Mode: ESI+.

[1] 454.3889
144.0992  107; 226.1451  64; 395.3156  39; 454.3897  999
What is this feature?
Best ion formula, uncertain: C27H52NO4+. Elutes at 9.5 min.

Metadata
Sample origin: Homo sapiens
Instrument: maXis
Study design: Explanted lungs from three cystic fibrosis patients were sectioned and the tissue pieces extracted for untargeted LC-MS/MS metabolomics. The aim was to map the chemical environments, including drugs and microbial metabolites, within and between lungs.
Clinical group: cystic fibrosis
Material: lung tissue
Extract: ethyl acetate:methanol:water 2:2:1
Title: Cystic Fibrosis Human lung tissue
MassIVE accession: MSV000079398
